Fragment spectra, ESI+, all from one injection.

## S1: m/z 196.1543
tall: 89.0598 [C4H9O2+]; 117.0911 [C6H13O2+ (C2H9NO2 lost)]; 179.1279 [C8H19O4+ (NH3 lost)] | medium: 133.0860 [C6H13O3+ (C2H9NO lost)] | short: 91.0755 [C4H11O2+]
Annotation: Likely 2-[2-(2-Ethoxyethoxy)ethoxy]ethanol, CCOCCOCCOCCO (C8H18O4, [M+NH4]+). Class: Organooxygen compounds. Confidence 0.74. Retention 3.1 min.
Chance of each structure for C8H18O4 [M+NH4]+: 74% 2-[2-(2-Ethoxyethoxy)ethoxy]ethanol, CCOCCOCCOCCO; 26% other

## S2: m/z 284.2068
tall: 89.0598 [C4H9O2+]; 239.1495 [C10H23O6+ (C2H7N lost)]; 266.1753 | medium: 133.0858 [C6H13O3+]; 135.1016 [C6H15O3+]; 220.0970; 238.1069; 248.0917; 266.1020; 266.1412; 267.1346 | short: 177.1118; 185.0813; 248.1281
Annotation: C12H30NO6+; most likely C12H26O6 as [M+NH4]+. No structure assigned. Confidence 0.72. Retention 2.6 min.

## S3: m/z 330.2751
tall: 330.2754 [C17H36N3O3+ precursor] | medium: 100.1122 [C6H14N+]; 209.1651; 214.1440 [C11H20NO3+] | short: 86.0966 [C5H12N+]; 111.0441 [C6H7O2+]; 114.0914 [C6H12NO+]; 117.1388 [C6H17N2+]; 128.0707 [C6H10NO2+]; 168.1385 [C10H18NO+]; 186.1489 [C10H20NO2+]; 196.1333; 227.1756 [C12H23N2O2+]; 312.2646 [C17H34N3O2+ (H2O lost)]
Annotation: C17H36N3O3+; most likely C17H35N3O3 as [M+H]+. No structure assigned. Confidence 0.87. Retention 2.8 min.

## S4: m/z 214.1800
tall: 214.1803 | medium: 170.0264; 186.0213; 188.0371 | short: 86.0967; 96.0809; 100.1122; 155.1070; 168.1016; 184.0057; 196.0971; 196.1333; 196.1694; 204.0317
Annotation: Tentative composition C12H24NO2+. This ion alone may not settle the call. Retention 2.8 min.

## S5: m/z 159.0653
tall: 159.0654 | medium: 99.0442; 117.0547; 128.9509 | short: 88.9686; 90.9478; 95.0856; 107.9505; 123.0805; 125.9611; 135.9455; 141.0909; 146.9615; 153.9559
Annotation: C7H11O4+; most likely C7H10O4 as [M+H]+. No structure assigned. Retention 2.6 min.

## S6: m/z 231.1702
tall: 172.1333 [C9H18NO2+ (C2H5NO lost)]; 173.1173 [C9H17O3+ (C2H6N2 lost)]; 213.1713; 214.1439 [C11H20NO3+ (NH3 lost)] | medium: 86.0966 [C5H12N+]; 109.1013 [C8H13+]; 128.0707 [C6H10NO2+]; 154.1228 [C9H16NO+ (C2H7NO2 lost)]; 155.1068 [C9H15O2+ (C2H8N2O lost)]; 168.1383 [C10H18NO+ (CH5NO2 lost)]; 171.1493 [C9H19N2O+ (C2H4O2 lost)]; 186.1490 [C10H20NO2+ (CH3NO lost)]; 196.1328 [C11H18NO2+ (H2O + NH3 lost)]; 231.1720 [C11H23N2O3+ precursor]
Annotation: C11H23N2O3+; most likely C11H22N2O3 as [M+H]+. No structure assigned. Confidence 0.85. Retention 2.5 min.

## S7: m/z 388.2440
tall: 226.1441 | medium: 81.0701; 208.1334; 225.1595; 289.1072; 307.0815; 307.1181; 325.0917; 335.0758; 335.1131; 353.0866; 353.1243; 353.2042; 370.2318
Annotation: Fragments with one fitting formula: 81.0701 C6H9+. No confident formula. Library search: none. Retention 3.1 min.

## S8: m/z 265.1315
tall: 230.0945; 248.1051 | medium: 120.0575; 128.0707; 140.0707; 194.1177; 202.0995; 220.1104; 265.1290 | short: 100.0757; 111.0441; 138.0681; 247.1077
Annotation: Mass differences fit NH3 to 248.1051, H2O + NH3 to 230.0945, CH3NO to 220.1104. Formula candidates: C10H22N2O4P+ (score 0.74, explains 92%); C15H18N2NaO+ (score 0.15, explains 57%). If right, neutral C10H21N2O4P, [M+H]+. Assuming C10H22N2O4P+: fragment formulas: 248.1051 C10H19NO4P+, 230.0945 C10H17NO3P+, 220.1104 C9H19NO3P+, 100.0757 C5H10NO+. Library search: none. Retention 2.8 min.

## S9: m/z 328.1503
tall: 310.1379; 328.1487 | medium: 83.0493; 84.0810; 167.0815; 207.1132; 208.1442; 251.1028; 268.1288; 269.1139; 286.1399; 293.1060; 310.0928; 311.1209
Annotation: Mass differences fit C2H2O to 286.1399, C2H4O2 to 268.1288. Fragments with one fitting formula: 167.0815 C8H11N2O2+, 84.0810 C5H10N+, 83.0493 C5H7O+. Often a marker: 84.0810 (lysine or pipecolate immonium); isomers are possible. No confident formula. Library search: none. Retention 2.7 min.

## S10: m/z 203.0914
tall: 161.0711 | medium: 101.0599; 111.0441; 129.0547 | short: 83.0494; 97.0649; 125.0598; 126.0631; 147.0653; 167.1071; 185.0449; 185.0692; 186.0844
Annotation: C9H15O5+; most likely C9H14O5 as [M+H]+. No structure assigned. Much of the strong signal is not assigned to this ion. Retention 2.7 min.

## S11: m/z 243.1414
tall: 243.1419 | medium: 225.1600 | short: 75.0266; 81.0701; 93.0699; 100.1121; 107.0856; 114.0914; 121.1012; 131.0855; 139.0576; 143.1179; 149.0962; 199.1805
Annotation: Fragments with one fitting formula: 143.1179 C7H15N2O+, 121.1012 C9H13+, 114.0914 C6H12NO+, 107.0856 C8H11+, 93.0699 C7H9+, 81.0701 C6H9+. No confident formula. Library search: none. Retention 2.9 min.

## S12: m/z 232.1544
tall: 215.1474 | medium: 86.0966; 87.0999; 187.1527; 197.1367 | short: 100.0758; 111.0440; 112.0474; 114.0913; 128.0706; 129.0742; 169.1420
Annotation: Tentative composition C11H22NO4+. Much of the strong signal is not assigned to this ion. Retention 2.4 min.

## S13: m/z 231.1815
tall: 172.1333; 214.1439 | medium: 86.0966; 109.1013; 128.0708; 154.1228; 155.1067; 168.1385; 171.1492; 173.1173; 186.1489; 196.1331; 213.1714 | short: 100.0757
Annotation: Mass differences fit H2O to 213.1714. Fragments with one fitting formula: 173.1173 C9H17O3+, 172.1333 C9H18NO2+, 171.1492 C9H19N2O+, 154.1228 C9H16NO+, 128.0708 C6H10NO2+, 109.1013 C8H13+, 100.0757 C5H10NO+, 86.0966 C5H12N+. Often a marker: 86.0966 (leucine or isoleucine immonium); isomers are possible. No confident formula. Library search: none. Retention 2.5 min.

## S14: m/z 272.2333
tall: 227.1756 [C12H23N2O2+ (C2H7N lost)] | medium: 100.1121 [C6H14N+]; 209.1650 [C12H21N2O+ (C2H9NO lost)]
Annotation: Tentative composition C14H30N3O2+. This scan alone may not settle the call. Confidence 0.73. Retention 3.1 min.

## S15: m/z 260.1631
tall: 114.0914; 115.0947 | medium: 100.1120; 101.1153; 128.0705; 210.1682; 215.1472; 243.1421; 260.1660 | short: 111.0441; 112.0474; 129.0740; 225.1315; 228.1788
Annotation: Fragments with one fitting formula: 128.0705 C6H10NO2+, 114.0914 C6H12NO+, 111.0441 C6H7O2+, 100.1120 C6H14N+. No confident formula. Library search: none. Retention 3.1 min.

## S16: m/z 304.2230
tall: 114.0914 [C6H12NO+] | medium: 128.0706 [C6H10NO2+]; 242.1387; 259.1653 [C12H23N2O4+ (C2H7N lost)] | short: 214.1438 [C11H20NO3+ (C3H10N2O lost)]; 224.1283
Annotation: Tentative composition C14H30N3O4+. Confidence 0.54. Retention 3.1 min.

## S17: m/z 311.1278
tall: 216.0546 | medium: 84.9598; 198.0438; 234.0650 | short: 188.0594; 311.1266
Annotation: Formula candidates: C11H23N2O6S+ (score 0.09, explains 52%). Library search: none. Retention 2.7 min.

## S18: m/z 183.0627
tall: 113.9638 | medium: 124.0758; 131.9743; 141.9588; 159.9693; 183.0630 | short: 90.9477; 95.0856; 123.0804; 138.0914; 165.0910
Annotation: C7H12NaO4+; most likely C7H12O4 as [M+Na]+. No structure assigned. Much of the strong signal is not assigned to this ion. Retention 2.9 min.

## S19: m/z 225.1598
tall: 225.1596 [C12H21N2O2+ precursor] | medium: 98.0965 [C6H12N+]; 114.0910 [C6H12NO+] | short: 95.0851 [C7H11+]; 100.1120 [C6H14N+]; 109.0648 [C7H9O+]; 111.0915 [C6H11N2+]; 112.0753 [C6H10NO+]; 123.0803 [C8H11O+]; 133.1004 [C10H13+ (C2H8N2O2 lost)]; 178.9562; 179.0699; 207.1190; 208.0970
Annotation: C12H21N2O2+; most likely C12H20N2O2 as [M+H]+. No structure assigned. Confidence 0.81. Retention 3.0 min.

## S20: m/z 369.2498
tall: 98.0965 [C6H12N+]; 225.1599 [C12H21N2O2+] | medium: 128.0706 [C6H10NO2+]; 208.1333 [C12H18NO2+] | short: 145.0973 [C6H13N2O2+]; 351.1173
Annotation: Tentative composition C18H33N4O4+. Confidence 0.79. Retention 2.8 min.
Chance of each structure for C18H32N4O4 [M+H]+: 14% NC(=O)CCCCC(=O)NC1(NC(=O)CCCCC(N)=O)CCCCC1 (in silico); 86% other

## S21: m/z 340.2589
tall: 227.1757 [C12H23N2O2+] | medium: 100.1122 [C6H14N+]; 209.1651 [C12H21N2O+] | short: 196.0968 [C10H14NO3+]; 293.8949; 322.1298; 323.1219
Annotation: Tentative composition C18H34N3O3+. Confidence 0.64. Retention 3.0 min.
Chance of each structure for C18H33N3O3 [M+H]+: 11% O=C1CCCCCNC(=O)CCCCC(=O)NCCCCCCN1 (in silico); 9% O=C1CCCCCNC(=O)CCCCCNC(=O)CCCCCN1; 80% other

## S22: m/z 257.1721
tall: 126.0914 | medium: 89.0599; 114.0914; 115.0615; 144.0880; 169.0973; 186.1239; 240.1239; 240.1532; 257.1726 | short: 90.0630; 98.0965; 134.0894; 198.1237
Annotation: Fragments with one fitting formula: 98.0965 C6H12N+, 89.0599 C4H9O2+. No confident formula. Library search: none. Retention 2.5 min.

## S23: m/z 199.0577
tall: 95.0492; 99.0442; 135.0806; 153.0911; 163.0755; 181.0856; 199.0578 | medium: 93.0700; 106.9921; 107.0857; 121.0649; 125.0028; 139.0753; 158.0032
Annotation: Fragments with one fitting formula: 99.0442 C5H7O2+. No confident formula. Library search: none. Retention 2.7 min.

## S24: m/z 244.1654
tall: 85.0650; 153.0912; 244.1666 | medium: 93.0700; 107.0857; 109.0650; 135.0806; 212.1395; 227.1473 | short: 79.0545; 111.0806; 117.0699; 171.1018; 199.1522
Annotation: Mass differences fit CH4O to 212.1395. Fragments with one fitting formula: 171.1018 C9H15O3+, 153.0912 C9H13O2+, 135.0806 C9H11O+, 111.0806 C7H11O+, 109.0650 C7H9O+, 107.0857 C8H11+, 93.0700 C7H9+, 85.0650 C5H9O+, 79.0545 C6H7+. Formula candidates: C11H22N3O3+ (score 0.35, explains 91%). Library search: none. Retention 3.0 min.

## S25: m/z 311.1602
tall: 311.1611 [C15H23N2O5+ precursor] | medium: 179.1181 [C10H15N2O+]; 249.1598 [C14H21N2O2+ (CH2O3 lost)]; 275.1390 [C15H19N2O3+ (2 H2O lost)]; 293.1132; 293.1498 [C15H21N2O4+ (H2O lost)] | short: 124.0757 [C7H10NO+]; 247.1068; 248.0920 [C13H14NO4+ (C2H9NO lost)]; 251.1046; 265.1190 [C13H17N2O4+ (C2H6O lost)]; 276.0871; 276.1239 [C15H18NO4+ (H2O + NH3 lost)]; 294.0951
Annotation: Tentative composition C15H23N2O5+. Confidence 0.65. Retention 2.7 min.

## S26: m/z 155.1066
tall: 97.0649 [C6H9O+ (C3H6O lost)]; 114.0915; 127.0755 [C7H11O2+ (C2H4 lost)]; 155.1068 [C9H15O2+ precursor] | medium: 81.0701 [C6H9+ (C3H6O2 lost)]; 95.0492 [C6H7O+ (C3H8O lost)]; 95.0856 [C7H11+ (C2H4O2 lost)]; 99.0442 [C5H7O2+ (C4H8 lost)]; 109.0649 [C7H9O+ (C2H6O lost)]; 113.9638; 137.0599; 137.0961 [C9H13O+ (H2O lost)] | short: 79.0545 [C6H7+ (C3H8O2 lost)]; 109.1013 [C8H13+ (CH2O2 lost)]
Annotation: C9H15O2+; most likely C9H14O2 as [M+H]+. No structure assigned. Confidence 0.77. Retention 2.9 min.

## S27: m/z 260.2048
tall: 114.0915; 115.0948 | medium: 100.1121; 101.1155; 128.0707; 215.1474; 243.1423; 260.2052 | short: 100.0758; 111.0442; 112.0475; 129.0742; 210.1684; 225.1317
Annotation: Composition C13H27N2O3+; not identified further. The selected precursor is its M+1 isotope peak. Retention 3.2 min.

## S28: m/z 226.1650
tall: 103.0755 [C5H11O2+]; 209.1386 [C9H21O5+ (NH3 lost)] | medium: 89.0599 [C4H9O2+]; 133.0860 [C6H13O3+ (C3H11NO2 lost)]; 147.1017 [C7H15O3+ (C2H9NO2 lost)] | short: 165.1122 [C7H17O4+ (C2H7NO lost)]; 177.1123 [C8H17O4+ (CH7NO lost)]
Annotation: Likely COCCOCCOCCOCCO (C9H20O5, [M+NH4]+). Class: Organooxygen compounds. Confidence 0.81. Retention 2.9 min.
Chance of each structure for C9H20O5 [M+NH4]+: 81% COCCOCCOCCOCCO; 19% other

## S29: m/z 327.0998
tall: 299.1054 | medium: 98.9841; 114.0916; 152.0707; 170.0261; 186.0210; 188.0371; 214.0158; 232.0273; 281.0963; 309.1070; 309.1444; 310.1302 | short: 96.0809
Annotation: Likely metal adduct ion. Confidence 0.53. Retention 2.8 min.

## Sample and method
Source given for the study: environmental samples
MS platform: Q Exactive
Setting: coral reef
Material: reef water dissolved organic matter
Title: Moorea2021 Diel PearlJam Recharge
